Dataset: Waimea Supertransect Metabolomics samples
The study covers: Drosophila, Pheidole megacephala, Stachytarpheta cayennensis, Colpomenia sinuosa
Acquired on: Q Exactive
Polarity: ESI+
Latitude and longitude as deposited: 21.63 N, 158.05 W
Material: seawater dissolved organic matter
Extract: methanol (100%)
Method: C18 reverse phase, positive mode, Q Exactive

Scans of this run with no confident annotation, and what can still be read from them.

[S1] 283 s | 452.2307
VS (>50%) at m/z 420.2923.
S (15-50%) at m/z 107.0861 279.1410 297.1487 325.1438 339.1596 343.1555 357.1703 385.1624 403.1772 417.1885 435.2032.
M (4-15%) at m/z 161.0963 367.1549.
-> Small ions: 107.0861 C8H11+.

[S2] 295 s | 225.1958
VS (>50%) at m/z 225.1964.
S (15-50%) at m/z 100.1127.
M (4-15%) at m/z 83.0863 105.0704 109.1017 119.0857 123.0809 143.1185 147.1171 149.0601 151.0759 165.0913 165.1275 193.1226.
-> Tentatively Dicyclohexylurea, O=C(NC1CCCCC1)NC1CCCCC1 or a related isomer (C13H24N2O, [M+H]+). (p = 0.69).
Assigned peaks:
  83.0863 = C6H11+
  100.1127 = C6H14N+
  105.0704 = C8H9+
  109.1017 = C8H13+
  119.0857 = C9H11+
  123.0809 = C8H11O+
  143.1185 = C7H15N2O+
  147.1171 = C11H15+
  165.1275 = C11H17O+
  225.1964 = C13H25N2O+ (precursor)
Possible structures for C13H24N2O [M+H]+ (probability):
  Dicyclohexylurea, O=C(NC1CCCCC1)NC1CCCCC1 0.46
  not listed 0.54

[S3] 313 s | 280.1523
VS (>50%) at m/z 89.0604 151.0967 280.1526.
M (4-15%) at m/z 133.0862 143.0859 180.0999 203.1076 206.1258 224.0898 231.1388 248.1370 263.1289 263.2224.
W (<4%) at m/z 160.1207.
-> Ion C13H23NNaO4+, likely [M+Na]+ of C13H23NO4; structure open. (p = 0.77).
Assigned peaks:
  89.0604 = C4H9O2+
  133.0862 = C6H13O3+
  143.0859 = C11H11+
  151.0967 = C6H15O4+
  180.0999 = C8H15NNaO2+
  203.1076 = C13H15O2+
  224.0898 = C9H15NNaO4+
  280.1526 = C13H23NNaO4+ (precursor)
